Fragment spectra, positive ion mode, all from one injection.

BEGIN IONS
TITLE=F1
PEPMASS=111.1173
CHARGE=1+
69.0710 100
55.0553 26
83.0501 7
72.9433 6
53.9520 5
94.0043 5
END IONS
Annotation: By mass alone: 69.0710 C5H9+, 55.0553 C4H7+. tR 39.8 min.

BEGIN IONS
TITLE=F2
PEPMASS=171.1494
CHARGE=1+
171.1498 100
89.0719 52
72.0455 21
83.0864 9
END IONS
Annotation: By mass alone: 89.0719 C3H9N2O+, 83.0864 C6H11+, 72.0455 C3H6NO+. tR 39.9 min.

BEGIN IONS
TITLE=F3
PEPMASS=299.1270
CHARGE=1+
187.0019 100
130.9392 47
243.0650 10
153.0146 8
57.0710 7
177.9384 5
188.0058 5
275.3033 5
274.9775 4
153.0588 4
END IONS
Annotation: By mass alone: 57.0710 C4H9+. tR 39.7 min.

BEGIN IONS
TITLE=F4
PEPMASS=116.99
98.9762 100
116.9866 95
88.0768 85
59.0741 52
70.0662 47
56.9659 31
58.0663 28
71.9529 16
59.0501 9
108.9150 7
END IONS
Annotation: Not annotated. tR 39.8 min.

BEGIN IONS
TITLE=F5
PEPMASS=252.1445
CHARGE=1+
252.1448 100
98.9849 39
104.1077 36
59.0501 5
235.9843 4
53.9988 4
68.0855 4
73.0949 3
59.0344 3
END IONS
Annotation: By mass alone: 104.1077 C5H14NO+, 59.0501 C3H7O+. tR 39.8 min.

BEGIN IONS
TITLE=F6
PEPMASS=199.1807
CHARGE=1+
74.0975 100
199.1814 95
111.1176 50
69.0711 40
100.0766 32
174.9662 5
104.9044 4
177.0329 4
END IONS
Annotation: By mass alone: 111.1176 C8H15+, 100.0766 C5H10NO+, 74.0975 C4H12N+. tR 39.7 min.

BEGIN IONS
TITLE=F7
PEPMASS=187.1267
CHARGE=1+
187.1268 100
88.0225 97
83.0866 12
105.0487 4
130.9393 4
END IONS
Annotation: By mass alone: 83.0866 C6H11+. tR 39.6 min.

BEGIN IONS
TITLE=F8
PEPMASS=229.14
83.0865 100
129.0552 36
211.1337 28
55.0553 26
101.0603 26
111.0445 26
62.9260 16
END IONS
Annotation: By mass alone: 55.0553 C4H7+. tR 39.6 min.

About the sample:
Organism: Flavobacterium_sp
Instrument: Q Exactive
Preparation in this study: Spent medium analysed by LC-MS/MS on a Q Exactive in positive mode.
Strain: URHB0058
Material: spent medium
Treatment: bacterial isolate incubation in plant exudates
Method: Q Exactive, positive mode, LC-MS/MS
Dataset: Avena isolates exudates uptake
